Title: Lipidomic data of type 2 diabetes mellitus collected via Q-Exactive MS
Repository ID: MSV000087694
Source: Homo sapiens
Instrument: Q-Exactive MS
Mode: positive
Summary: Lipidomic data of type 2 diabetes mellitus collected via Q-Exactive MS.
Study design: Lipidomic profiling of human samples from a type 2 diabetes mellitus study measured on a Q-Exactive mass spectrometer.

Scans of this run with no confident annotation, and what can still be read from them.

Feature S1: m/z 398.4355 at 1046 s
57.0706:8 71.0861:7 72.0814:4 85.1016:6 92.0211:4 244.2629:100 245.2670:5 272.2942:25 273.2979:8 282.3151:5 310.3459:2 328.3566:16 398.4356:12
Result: Composition C26H56NO+; not identified further.

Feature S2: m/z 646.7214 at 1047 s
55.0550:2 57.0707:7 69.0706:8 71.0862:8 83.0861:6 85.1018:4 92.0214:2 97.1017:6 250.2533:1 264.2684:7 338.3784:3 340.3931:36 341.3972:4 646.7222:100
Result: Fragments with one fitting formula: 97.1017 C7H13+, 85.1018 C6H13+, 83.0861 C6H11+, 71.0862 C5H11+, 69.0706 C5H9+. Formula: undetermined. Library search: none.

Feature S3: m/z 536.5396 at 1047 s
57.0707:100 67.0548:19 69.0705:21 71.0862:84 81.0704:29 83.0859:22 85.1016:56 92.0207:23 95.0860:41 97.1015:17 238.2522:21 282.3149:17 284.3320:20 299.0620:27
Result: Best ion formula, uncertain: C35H70NO2+.
Peak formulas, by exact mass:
  284.3320: C19H42N+
  97.1015: C7H13+
  95.0860: C7H11+
  85.1016: C6H13+
  83.0859: C6H11+
  81.0704: C6H9+
  71.0862: C5H11+
  69.0705: C5H9+
  67.0548: C5H7+
  57.0707: C4H9+

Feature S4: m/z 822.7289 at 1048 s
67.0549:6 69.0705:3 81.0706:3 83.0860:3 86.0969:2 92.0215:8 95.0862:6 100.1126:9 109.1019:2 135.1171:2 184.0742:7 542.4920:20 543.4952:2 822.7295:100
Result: Fragments with one fitting formula: 135.1171 C10H15+, 109.1019 C8H13+, 100.1126 C6H14N+, 95.0862 C7H11+, 86.0969 C5H12N+, 83.0860 C6H11+, 81.0706 C6H9+, 69.0705 C5H9+, 67.0549 C5H7+. Formula: undetermined. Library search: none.

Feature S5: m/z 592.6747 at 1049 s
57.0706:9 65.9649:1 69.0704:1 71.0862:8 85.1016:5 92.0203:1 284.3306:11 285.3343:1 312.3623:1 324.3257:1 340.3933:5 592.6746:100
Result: Composition C41H86N+; not identified further.
Peak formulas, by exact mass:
  592.6746: precursor
  312.3623: C21H46N+
  85.1016: C6H13+
  71.0862: C5H11+
  69.0704: C5H9+
  57.0706: C4H9+

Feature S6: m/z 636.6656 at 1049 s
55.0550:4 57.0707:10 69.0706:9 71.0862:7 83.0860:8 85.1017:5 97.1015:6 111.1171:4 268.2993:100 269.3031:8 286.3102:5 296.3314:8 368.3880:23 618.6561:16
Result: Composition C42H86NO2+; not identified further.

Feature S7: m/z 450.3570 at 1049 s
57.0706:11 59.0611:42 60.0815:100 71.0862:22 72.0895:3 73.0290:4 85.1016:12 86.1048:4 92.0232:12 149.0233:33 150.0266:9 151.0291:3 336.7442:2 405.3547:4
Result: Fragments with one fitting formula: 149.0233 C8H5O3+, 85.1016 C6H13+, 71.0862 C5H11+, 57.0706 C4H9+. Often a marker: 149.0233 (phthalate); isomers are possible. Formula: undetermined. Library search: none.

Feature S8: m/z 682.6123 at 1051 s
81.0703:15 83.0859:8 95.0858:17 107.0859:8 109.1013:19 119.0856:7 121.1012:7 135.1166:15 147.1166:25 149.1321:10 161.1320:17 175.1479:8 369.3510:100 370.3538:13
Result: Composition C45H80NO3+; not identified further.

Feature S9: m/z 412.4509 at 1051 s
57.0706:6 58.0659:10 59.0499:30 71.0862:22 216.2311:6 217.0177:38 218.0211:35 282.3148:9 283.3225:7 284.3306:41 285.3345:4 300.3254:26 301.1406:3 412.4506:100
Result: Composition C27H58NO+; not identified further. This scan alone may not settle the call.

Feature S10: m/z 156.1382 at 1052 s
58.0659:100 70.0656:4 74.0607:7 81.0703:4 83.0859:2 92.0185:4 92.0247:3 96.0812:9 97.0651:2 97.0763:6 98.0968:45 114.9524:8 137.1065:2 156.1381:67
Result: [M+H]+ of C9H17NO; best candidate, uncertain: Triacetonamine, CC1(C)CC(=O)CC(C)(C)N1.
Structure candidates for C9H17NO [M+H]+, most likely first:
  0.65 Triacetonamine, CC1(C)CC(=O)CC(C)(C)N1
  0.35 other
Peak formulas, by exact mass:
  156.1381: precursor
  98.0968: C6H12N+ loss of C3H6O
  96.0812: C6H10N+ loss of C3H8O
  81.0703: C6H9+ loss of C3H9NO
  74.0607: C3H8NO+ loss of C6H10
  58.0659: C3H8N+ loss of C6H10O

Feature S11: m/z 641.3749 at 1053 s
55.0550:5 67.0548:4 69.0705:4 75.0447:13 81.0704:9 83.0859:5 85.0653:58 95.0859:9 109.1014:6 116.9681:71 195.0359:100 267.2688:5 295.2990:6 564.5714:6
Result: Fragments with one fitting formula: 109.1014 C8H13+, 95.0859 C7H11+, 85.0653 C5H9O+, 81.0704 C6H9+, 75.0447 C3H7O2+. Formula: undetermined. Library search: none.

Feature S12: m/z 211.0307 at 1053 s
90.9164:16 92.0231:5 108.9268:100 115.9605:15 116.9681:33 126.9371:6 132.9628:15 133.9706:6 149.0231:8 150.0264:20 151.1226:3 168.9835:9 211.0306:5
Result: Likely inorganic or metal-containing ion.

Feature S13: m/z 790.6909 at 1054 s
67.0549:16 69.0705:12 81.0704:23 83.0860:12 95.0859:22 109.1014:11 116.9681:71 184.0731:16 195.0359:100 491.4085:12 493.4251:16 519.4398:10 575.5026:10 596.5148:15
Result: Composition C49H92NO6+; not identified further. Much of the strong signal is not assigned to this ion.

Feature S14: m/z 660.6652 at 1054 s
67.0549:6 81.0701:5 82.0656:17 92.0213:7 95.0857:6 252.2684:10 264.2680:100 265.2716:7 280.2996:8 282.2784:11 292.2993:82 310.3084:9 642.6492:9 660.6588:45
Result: Composition C44H86NO2+; not identified further.

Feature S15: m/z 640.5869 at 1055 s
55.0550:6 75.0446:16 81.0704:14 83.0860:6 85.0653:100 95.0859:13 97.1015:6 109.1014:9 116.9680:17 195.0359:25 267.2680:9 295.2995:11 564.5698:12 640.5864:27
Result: Best ion formula, uncertain: C39H78NO5+.
Peak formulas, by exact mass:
  640.5864: precursor
  295.2995: C20H39O+
  267.2680: C18H35O+
  109.1014: C8H13+
  97.1015: C7H13+
  95.0859: C7H11+
  85.0653: C5H9O+
  83.0860: C6H11+
  81.0704: C6H9+
  75.0446: C3H7O2+
  55.0550: C4H7+
